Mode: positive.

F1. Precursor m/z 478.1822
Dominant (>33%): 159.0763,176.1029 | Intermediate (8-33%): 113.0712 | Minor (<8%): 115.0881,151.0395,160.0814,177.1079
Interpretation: Fragments with one fitting formula: 159.0763 C6H11N2O3+, 113.0712 C5H9N2O+. No formula scored well. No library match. RT 83 s.

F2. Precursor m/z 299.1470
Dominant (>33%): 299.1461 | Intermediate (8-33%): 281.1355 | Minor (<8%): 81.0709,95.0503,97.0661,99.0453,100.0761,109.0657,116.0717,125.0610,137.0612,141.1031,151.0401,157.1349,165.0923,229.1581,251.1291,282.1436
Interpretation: Tentative composition C13H24NaO6+. A better scan would help confirm this. RT 81 s.

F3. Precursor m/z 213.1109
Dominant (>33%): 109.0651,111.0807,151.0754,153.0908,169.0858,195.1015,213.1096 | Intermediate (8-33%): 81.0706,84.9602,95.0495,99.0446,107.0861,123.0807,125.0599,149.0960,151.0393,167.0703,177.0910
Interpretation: Neutral losses: H2O to 195.1015, 2 H2O to 177.0910, C2H4O2 to 153.0908, CH2O2 + H2O to 149.0960. Fragments with one fitting formula: 149.0960 C10H13O+, 125.0599 C7H9O2+, 111.0807 C7H11O+, 109.0651 C7H9O+, 107.0861 C8H11+, 99.0446 C5H7O2+, 95.0495 C6H7O+, 81.0706 C6H9+. No formula scored well. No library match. RT 78 s.

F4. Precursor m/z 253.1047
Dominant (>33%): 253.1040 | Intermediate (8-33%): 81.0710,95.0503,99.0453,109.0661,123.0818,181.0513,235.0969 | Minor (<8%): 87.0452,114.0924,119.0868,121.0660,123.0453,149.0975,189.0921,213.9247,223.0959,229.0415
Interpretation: Tentative composition C11H18NaO5+. RT 79 s.

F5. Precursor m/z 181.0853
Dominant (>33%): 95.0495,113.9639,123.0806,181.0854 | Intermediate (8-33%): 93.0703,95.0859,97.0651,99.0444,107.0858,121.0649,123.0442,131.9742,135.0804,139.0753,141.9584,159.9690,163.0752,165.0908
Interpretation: Tentative composition C10H13O3+. RT 80 s.
Assigned peaks: m/z 93.0703 C7H9+ loss of C3H4O3; m/z 95.0495 C6H7O+ loss of C4H6O2; m/z 95.0859 C7H11+ loss of C3H2O3; m/z 97.0651 C6H9O+ loss of C4H4O2; m/z 99.0444 C5H7O2+ loss of C5H6O; m/z 107.0858 C8H11+ loss of C2H2O3; m/z 121.0649 C8H9O+ loss of C2H4O2; m/z 123.0442 C7H7O2+ loss of C3H6O; m/z 139.0753 C8H11O2+ loss of C2H2O; m/z 163.0752 C10H11O2+ loss of H2O; m/z 181.0854 C10H13O3+ precursor

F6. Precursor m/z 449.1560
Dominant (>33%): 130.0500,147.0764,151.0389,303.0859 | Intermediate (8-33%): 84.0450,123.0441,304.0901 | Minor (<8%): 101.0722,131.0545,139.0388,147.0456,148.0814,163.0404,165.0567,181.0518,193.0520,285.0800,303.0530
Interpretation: C21H25N2O9+; most likely C21H24N2O9 as [M+H]+. No structure assigned. RT 83 s.
Assigned peaks: m/z 84.0450 C4H6NO+; m/z 123.0441 C7H7O2+; m/z 130.0500 C5H8NO3+; m/z 139.0388 C7H7O3+; m/z 147.0764 C5H11N2O3+; m/z 151.0389 C8H7O3+; m/z 303.0859 C16H15O6+
Candidates for C21H24N2O9 [M+H]+, with the chance of each: NC(=O)CCC(NCc1c(O)cc(O)c2c1OC(c1ccc(O)c(O)c1)C(O)C2)C(=O)O (in silico) (0.15); something else (0.85)

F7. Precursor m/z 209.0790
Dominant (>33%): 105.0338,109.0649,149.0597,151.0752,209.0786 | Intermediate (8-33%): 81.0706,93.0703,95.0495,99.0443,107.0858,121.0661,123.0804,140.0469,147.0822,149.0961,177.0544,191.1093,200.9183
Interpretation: C9H14NaO4+; most likely C9H14O4 as [M+Na]+. No structure assigned. A better scan would help confirm this. RT 78 s.
Assigned peaks: m/z 81.0706 C6H9+; m/z 93.0703 C7H9+; m/z 95.0495 C6H7O+; m/z 99.0443 C5H7O2+; m/z 105.0338 C7H5O+; m/z 107.0858 C8H11+; m/z 109.0649 C7H9O+; m/z 140.0469 C7H8O3+•; m/z 149.0597 C9H9O2+ loss of H5NaO2; m/z 151.0752 C9H11O2+ loss of H3NaO2; m/z 209.0786 C9H14NaO4+ precursor

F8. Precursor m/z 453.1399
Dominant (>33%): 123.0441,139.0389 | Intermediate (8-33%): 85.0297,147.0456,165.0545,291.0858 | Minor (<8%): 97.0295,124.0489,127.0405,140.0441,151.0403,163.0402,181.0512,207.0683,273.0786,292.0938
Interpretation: Tentatively Catechin 7-O-glucopyranoside, OCC1OC(Oc2cc(O)c3c(c2)OC(c2ccc(O)c(O)c2)C(O)C3)C(O)C(O)C1O or a related isomer (C21H24O11, [M+H]+). RT 78 s.
Assigned peaks: m/z 123.0441 C7H7O2+; m/z 139.0389 C7H7O3+; m/z 165.0545 C9H9O3+; m/z 291.0858 C15H15O6+
Candidates for C21H24O11 [M+H]+, with the chance of each: Catechin 7-O-glucopyranoside, OCC1OC(Oc2cc(O)c3c(c2)OC(c2ccc(O)c(O)c2)C(O)C3)C(O)C(O)C1O (0.50); Catechin-5-O-glucoside, OCC1OC(Oc2cc(O)cc3c2CC(O)C(c2ccc(O)c(O)c2)O3)C(O)C(O)C1O (0.17); Catechin 4'-O-glucopyranoside, OCC1OC(Oc2ccc(C3Oc4cc(O)cc(O)c4CC3O)cc2O)C(O)C(O)C1O (0.07); Catechin 3'-glucoside, OCC1OC(Oc2cc(C3Oc4cc(O)cc(O)c4CC3O)ccc2O)C(O)C(O)C1O (0.05); something else (0.21)

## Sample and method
Listed for the study as a whole: Homo sapiens, environmental samples
Instrument: Orbitrap (Q-Exactive)
Preparation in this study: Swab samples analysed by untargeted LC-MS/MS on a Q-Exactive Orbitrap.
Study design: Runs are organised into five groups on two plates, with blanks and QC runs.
Material: swab
